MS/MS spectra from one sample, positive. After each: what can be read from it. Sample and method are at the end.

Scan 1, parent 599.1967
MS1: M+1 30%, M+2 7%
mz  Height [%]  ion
425.2949  21
450.5033  17
460.7400  21
460.7989  8
461.1450  37  C23H25O10+
462.1501  20  C23H26O10+•
479.1546  23  C23H27O11+
484.1546  12
485.1392  14
516.9785  24
517.3391  9
517.7209  29
519.2131  20
519.3411  9
526.9563  9
527.0837  7
546.3804  11
559.4312  9
560.3300  23
561.1941  13
562.9654  10
563.0693  7
563.1772  100  C27H31O13+
563.8359  22
564.1830  69  C27H32O13+•
581.1893  73  C27H33O14+
582.1937  60  C27H34O14+•
588.7679  8
Assignment: Tentative composition C27H35O15+. RT 2518 s. Energy setting: 35.
Ranked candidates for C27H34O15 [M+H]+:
  Phloretin + C-Hex, C-Hex, O=C(CCc1ccc(O)cc1)c1c(O)c(C2OC(CO)C(O)C(O)C2O)c(O)c(C2OC(CO)C(O)C(O)C2O)c1O, p=21%
  other, p=79%

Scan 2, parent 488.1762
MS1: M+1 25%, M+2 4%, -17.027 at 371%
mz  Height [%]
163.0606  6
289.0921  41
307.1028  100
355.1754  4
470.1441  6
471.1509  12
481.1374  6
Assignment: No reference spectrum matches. Ranked ion formulas (unconfirmed): C21H30NO12+ (60% of fragment height). The first would be C21H26O12 as [M+NH4]+. If C21H30NO12+: peaks explained: 471.1509 C21H27O12+, 355.1754 C18H27O7+, 307.1028 C12H19O9+, 289.0921 C12H17O8+, 163.0606 C6H11O5+. Neutral losses: NH3 to 471.1509. RT 2719 s. Energy setting: 35.

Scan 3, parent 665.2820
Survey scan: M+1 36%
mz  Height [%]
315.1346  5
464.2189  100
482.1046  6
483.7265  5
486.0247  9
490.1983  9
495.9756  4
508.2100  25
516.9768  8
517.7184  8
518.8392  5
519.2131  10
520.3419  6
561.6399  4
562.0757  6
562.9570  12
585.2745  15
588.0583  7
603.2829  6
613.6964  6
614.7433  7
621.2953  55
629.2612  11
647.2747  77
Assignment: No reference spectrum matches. Ranked ion formulas (unconfirmed): C37H42N2NaO8+ (61% of fragment height); C34H46KN2O9+ (65% of fragment height). Neutral losses: 2 H2O to 629.2612. RT 2723 s. Energy setting: 35.

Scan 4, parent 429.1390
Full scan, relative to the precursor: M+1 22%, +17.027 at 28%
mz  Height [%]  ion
140.0259  11
161.1629  15
170.9120  7
170.9181  7
193.2077  8
194.0821  9
196.8965  8
222.0340  7
224.2366  9
224.2532  8
247.0138  8
247.0971  55  C14H15O4+
247.1390  10
263.1536  8
267.1595  36  C15H23O4+
267.1828  8
272.7883  8
289.0129  8
289.0861  8
289.1076  100  C16H17O5+
291.0833  9
291.1745  7
307.1189  22  C16H19O6+
307.1696  9
338.0803  10
393.1187  80  C19H21O9+
396.9901  11
411.1287  44  C19H23O10+
Assignment: Tentative composition C19H25O11+. RT 2740 s. Energy setting: 35.

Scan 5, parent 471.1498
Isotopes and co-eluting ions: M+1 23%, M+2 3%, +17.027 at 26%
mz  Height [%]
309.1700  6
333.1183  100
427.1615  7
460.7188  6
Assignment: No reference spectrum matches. Ranked ion formulas (unconfirmed): C21H27O12+ (41% of fragment height). The first would be C21H26O12 as [M+H]+. If C21H27O12+: main product ions: 427.1615 C20H27O10+, 333.1183 C14H21O9+, 309.1700 C17H25O5+. RT 2586 s. Energy setting: 35.

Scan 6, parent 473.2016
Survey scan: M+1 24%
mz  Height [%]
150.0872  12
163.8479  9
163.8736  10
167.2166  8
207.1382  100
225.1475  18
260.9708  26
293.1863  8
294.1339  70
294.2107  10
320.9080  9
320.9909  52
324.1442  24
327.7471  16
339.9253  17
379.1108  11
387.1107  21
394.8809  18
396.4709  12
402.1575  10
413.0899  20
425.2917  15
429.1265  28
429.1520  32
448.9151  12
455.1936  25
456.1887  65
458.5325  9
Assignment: Tentative composition C22H33O11+. Some main peaks are unassigned, so the spectrum may be mixed. RT 2521 s. Energy setting: 35.

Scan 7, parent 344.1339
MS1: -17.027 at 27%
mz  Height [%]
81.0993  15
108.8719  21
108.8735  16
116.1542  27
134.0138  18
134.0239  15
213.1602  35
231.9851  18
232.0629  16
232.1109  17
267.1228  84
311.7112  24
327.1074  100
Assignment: Tentative composition C15H22NO8+. RT 2496 s. Energy setting: 35.

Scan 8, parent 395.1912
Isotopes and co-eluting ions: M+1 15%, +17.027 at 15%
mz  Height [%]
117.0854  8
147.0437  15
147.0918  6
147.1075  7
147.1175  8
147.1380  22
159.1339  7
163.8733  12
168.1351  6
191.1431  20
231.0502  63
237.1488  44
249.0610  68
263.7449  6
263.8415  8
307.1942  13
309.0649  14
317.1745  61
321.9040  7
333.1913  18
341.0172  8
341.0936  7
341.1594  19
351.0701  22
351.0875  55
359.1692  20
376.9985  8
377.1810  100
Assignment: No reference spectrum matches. Formula: undetermined. Neutral losses: H2O to 377.1810, 2 H2O to 359.1692, 3 H2O to 341.1594. RT 2602 s. Energy setting: 35.

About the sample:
Listed for the study as a whole: Petroselinum crispum, blank sample
MS platform: LTQ-FT (Thermo Fisher Scientific)
Run details: organism: Petroselinum crispum; treatment: cultivation shelf grown; cultivar: Paramount; tissue: shoot
Study: LC-MS analysis of parsley
Accession: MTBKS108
